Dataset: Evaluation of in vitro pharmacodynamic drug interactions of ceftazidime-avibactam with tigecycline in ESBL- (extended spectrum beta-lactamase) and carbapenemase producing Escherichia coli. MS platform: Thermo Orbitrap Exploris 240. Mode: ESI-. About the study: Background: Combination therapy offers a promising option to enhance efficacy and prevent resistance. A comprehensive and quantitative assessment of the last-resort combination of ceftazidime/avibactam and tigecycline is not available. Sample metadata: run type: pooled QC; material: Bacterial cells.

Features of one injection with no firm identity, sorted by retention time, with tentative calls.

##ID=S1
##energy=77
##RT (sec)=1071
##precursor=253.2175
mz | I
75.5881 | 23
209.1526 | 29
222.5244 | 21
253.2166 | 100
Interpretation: The ion is C16H29O2-. A better scan would help confirm this.

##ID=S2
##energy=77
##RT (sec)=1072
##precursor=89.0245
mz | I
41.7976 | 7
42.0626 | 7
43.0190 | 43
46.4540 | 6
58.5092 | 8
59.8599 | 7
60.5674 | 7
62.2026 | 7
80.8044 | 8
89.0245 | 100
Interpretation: The ion is C3H5O3-. A better scan would help confirm this.

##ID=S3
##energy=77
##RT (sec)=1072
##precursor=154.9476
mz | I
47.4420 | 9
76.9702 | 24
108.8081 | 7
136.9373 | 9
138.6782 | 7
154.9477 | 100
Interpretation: Ion formula probably C2H3O4S2-. A better scan would help confirm this. The spectrum may be mixed.
Fragment ions: m/z 154.9477 C2H3O4S2- precursor | m/z 136.9373 C2HO3S2- | m/z 76.9702 CHO2S-

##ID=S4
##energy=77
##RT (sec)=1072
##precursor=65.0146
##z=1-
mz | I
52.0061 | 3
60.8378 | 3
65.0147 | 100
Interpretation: C3HN2-; most likely C3H2N2 as [M-H]-. No structure assigned. Class: Organonitrogen compounds. A better scan would help confirm this.
Fragment ions: m/z 65.0147 C3HN2- precursor | m/z 52.0061 C2N2-•
Chance of each structure for C3H2N2 [M-H]-: Malononitrile, N#CCC#N: 39% | none of these: 61%

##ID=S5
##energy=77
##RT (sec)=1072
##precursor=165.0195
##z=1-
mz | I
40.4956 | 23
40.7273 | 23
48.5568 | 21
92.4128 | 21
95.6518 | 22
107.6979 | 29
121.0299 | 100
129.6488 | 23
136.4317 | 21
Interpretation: The ion is C8H5O4-. A better scan would help confirm this. Much of the strong signal is not assigned to this ion.

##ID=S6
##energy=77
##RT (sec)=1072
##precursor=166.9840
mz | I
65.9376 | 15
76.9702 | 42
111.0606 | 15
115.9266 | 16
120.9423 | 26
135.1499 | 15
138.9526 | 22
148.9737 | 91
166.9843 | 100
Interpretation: Likely inorganic or metal-containing ion.

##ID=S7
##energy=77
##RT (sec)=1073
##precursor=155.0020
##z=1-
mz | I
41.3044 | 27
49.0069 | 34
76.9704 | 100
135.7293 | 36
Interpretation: The ion is C3H7O5S-. A better scan would help confirm this.
Fragment ions: m/z 76.9704 CHO2S-
Chance of each structure for C3H8O5S [M-H]-: methyl 2,2-dihydroxyethanesulfonate, COS(=O)(=O)CC(O)O: 12% | 2-hydroxypropan-2-yl hydrogen sulfate, CC(C)(O)OS(=O)(=O)O: 4% | 2,3-dihydroxypropyl hydrogen sulfite, O=S(O)OCC(O)CO: 3% | none of these: 81%

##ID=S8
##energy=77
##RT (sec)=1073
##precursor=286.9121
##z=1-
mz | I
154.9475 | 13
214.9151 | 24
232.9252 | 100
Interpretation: Likely inorganic or metal-containing ion. A better scan would help confirm this.

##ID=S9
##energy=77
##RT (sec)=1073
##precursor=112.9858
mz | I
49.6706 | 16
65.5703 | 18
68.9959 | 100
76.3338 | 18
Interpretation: C2F3O2-; most likely C2HF3O2 as [M-H]-. No structure assigned. Class: Carboxylic acids and derivatives. A better scan would help confirm this.
Fragment ions: m/z 68.9959 CF3-
Chance of each structure for C2HF3O2 [M-H]-: Trifluoroacetic acid, O=C(O)C(F)(F)F: 48% | 2,2-difluoro-2-hydroxyacetyl fluoride, O=C(F)C(O)(F)F: 9% | 3,3,4-trifluorodioxetane, FC1OOC1(F)F: 4% | none of these: 39%

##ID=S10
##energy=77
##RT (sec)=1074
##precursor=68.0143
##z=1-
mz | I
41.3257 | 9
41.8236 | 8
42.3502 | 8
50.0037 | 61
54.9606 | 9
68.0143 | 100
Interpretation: C3H2NO-; most likely C3H3NO as [M-H]-. No structure assigned.
Fragment ions: m/z 68.0143 C3H2NO- precursor | m/z 50.0037 C3N-

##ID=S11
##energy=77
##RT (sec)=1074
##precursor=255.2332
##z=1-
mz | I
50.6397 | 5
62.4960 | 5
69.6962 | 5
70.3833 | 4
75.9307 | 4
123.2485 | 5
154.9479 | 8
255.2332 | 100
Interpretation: The ion is C16H31O2-. A better scan would help confirm this.

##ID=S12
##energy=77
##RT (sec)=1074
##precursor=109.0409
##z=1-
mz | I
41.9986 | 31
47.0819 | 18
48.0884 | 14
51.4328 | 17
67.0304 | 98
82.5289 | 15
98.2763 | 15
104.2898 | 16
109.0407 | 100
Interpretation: C5H5N2O-; most likely C5H6N2O as [M-H]-. No structure assigned.
Fragment ions: m/z 109.0407 C5H5N2O- precursor | m/z 67.0304 C3H3N2- | m/z 41.9986 CNO-
Chance of each structure for C5H6N2O [M-H]-: 1-Acetylimidazole, CC(=O)n1ccnc1: 16% | 1-(1H-imidazol-5-yl)ethanone, CC(=O)c1cnc[nH]1: 12% | 1-(1H-imidazol-2-yl)ethanone, CC(=O)c1ncc[nH]1: 7% | 1-(1H-pyrazol-5-yl)ethanone, CC(=O)c1ccn[nH]1: 4% | none of these: 61%

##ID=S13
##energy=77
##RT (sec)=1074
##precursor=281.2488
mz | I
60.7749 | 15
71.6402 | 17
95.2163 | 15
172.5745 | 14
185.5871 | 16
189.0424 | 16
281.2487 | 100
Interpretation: The ion is C18H33O2-. A better scan would help confirm this.

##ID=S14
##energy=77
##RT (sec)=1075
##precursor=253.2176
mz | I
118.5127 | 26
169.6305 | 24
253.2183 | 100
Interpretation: The ion is C16H29O2-. A better scan would help confirm this. The spectrum may be mixed.

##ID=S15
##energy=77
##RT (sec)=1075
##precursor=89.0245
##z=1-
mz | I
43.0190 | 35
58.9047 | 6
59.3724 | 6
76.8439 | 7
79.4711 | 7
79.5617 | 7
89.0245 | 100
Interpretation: The ion is C3H5O3-. A better scan would help confirm this.
Fragment ions: m/z 89.0245 C3H5O3- precursor | m/z 43.0190 C2H3O-
